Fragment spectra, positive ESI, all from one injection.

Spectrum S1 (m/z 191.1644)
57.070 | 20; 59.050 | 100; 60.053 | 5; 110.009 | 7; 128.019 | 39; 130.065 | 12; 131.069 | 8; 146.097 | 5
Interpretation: Ion C10H23O3+, likely [M+H]+ of C10H22O3; structure open. Likely class: Organooxygen compounds. Retention 3.6 min.
Chance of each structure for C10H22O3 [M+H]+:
  0.27 1-(1-butoxypropan-2-yloxy)propan-2-ol, CCCCOCC(C)OCC(C)O
  0.05 2-(2-butoxypropoxy)propan-1-ol, CCCCOC(C)COC(C)CO
  0.03 3-(3-butoxypropoxy)propan-1-ol, CCCCOCCCOCCCO (in silico)
  0.03 1-(2-butoxypropoxy)propan-2-ol, CCCCOC(C)COCC(C)O
  0.62 something else
Fragment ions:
  59.050 C3H7O+
  57.070 C4H9+

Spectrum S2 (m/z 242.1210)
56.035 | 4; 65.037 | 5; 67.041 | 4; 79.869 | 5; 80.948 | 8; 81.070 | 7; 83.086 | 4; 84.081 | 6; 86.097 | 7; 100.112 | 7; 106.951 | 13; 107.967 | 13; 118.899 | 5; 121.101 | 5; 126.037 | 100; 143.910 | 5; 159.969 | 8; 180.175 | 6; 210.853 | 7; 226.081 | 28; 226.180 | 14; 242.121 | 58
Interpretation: Tentatively CCCCCC(=O)OCCc1scnc1C (C12H19NO2S, [M+H]+). Likely class: Azoles. Retention 4.5 min.
Chance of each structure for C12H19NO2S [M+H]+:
  0.68 CCCCCC(=O)OCCc1scnc1C
  0.32 something else
Fragment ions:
  242.121 C12H20NO2S+ precursor
  126.037 C6H8NS+
  121.101 C9H13+
  100.112 C6H14N+
  86.097 C5H12N+
  84.081 C5H10N+
  83.086 C6H11+
  81.070 C6H9+

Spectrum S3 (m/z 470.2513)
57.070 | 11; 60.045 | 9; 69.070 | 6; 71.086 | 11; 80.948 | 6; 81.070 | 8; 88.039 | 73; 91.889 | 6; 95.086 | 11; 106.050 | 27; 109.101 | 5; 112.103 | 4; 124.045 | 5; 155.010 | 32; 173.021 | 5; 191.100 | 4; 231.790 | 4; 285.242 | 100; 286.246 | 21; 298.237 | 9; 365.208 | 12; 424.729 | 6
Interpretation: A weak lead: LPS 14:0, C20H40NO9P, [M+H]+. Retention 4.7 min.
Fragment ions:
  365.208 C17H34O6P+
  298.237 C17H32NO3+
  285.242 C17H33O3+
  173.021 C3H10O6P+
  155.010 C3H8O5P+
  109.101 C8H13+
  106.050 C3H8NO3+
  95.086 C7H11+
  88.039 C3H6NO2+
  81.070 C6H9+
  71.086 C5H11+
  69.070 C5H9+
  60.045 C2H6NO+
  57.070 C4H9+

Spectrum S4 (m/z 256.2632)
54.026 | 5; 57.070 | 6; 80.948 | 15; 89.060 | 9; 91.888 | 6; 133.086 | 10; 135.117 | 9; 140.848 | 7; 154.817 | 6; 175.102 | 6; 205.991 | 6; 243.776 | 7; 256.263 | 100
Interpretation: The ion is C16H34NO+. This ion alone may not settle the call. Retention 6.5 min.

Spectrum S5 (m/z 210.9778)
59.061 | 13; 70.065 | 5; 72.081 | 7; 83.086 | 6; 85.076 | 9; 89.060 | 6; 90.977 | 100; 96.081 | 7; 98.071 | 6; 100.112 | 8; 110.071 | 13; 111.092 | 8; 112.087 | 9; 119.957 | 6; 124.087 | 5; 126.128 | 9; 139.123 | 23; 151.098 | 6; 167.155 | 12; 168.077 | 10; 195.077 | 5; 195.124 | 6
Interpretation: No confident formula. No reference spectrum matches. Retention 8.3 min.

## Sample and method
Organism: Clostridium sporogenes
MS platform: Q Exactive
Preparation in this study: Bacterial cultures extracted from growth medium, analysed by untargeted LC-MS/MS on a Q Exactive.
Sample metadata: time: 72 h; treatment: bile acids added; material: bacterial culture; strain: G000007625 | Clostridium sporogenes ATCC 15579
Study: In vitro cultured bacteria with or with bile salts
Tags: Bile acids, Mono-culture
